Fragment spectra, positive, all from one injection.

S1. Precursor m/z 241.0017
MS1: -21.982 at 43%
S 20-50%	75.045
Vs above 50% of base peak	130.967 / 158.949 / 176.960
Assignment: Likely inorganic or metal-containing ion. Observed at 1495 s. Collision energy 30.

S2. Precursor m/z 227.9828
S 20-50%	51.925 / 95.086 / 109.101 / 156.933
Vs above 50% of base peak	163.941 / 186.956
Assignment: Likely inorganic or metal-containing ion. The spectrum may be mixed. Observed at 1509 s. Collision energy 30.

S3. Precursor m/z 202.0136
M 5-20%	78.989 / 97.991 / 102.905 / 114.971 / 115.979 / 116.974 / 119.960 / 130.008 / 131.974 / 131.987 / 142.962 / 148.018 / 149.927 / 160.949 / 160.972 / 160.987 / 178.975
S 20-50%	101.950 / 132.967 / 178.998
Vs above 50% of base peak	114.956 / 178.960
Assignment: Likely inorganic or metal-containing ion. The spectrum may be mixed. Observed at 1516 s. Collision energy 30.

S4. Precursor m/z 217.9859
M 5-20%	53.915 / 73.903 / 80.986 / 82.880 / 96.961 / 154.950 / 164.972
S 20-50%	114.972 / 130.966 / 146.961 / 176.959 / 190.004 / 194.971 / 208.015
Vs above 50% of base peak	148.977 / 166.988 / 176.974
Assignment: Likely inorganic or metal-containing ion. The spectrum may be mixed. Observed at 1526 s. Collision energy 30.

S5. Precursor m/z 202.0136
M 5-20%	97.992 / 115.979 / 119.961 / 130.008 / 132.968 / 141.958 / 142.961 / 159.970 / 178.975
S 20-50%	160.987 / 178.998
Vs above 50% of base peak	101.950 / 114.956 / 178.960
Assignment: Likely inorganic or metal-containing ion. The spectrum may be mixed. Observed at 1536 s. Collision energy 30.

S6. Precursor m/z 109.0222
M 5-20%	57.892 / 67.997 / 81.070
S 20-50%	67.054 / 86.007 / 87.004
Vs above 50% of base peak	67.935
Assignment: No formula scored well. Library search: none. The spectrum may be mixed. Observed at 1576 s. Collision energy 30.

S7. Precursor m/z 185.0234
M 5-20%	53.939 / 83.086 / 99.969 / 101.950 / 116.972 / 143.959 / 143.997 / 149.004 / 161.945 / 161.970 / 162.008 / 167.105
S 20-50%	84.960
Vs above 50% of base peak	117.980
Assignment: Likely inorganic or metal-containing ion. The spectrum may be mixed. Observed at 1582 s. Collision energy 30.

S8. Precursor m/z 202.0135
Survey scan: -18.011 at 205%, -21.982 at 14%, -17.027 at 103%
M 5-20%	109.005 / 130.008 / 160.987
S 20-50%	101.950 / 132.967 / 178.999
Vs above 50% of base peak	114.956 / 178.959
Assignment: Likely inorganic or metal-containing ion. Observed at 1596 s. Collision energy 30.

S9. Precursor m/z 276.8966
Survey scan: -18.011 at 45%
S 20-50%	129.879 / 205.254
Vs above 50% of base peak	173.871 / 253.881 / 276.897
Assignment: Likely inorganic or metal-containing ion. Observed at 1601 s. Collision energy 30.

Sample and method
Mass spectrometer: Thermo Q Exactive Orbitrap
Study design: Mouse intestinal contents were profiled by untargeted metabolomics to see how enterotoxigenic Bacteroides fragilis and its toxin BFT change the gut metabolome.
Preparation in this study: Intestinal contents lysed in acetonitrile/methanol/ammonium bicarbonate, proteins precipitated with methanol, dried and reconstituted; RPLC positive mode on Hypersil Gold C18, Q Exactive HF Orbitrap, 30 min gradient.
Run type: pooled QC
Sample: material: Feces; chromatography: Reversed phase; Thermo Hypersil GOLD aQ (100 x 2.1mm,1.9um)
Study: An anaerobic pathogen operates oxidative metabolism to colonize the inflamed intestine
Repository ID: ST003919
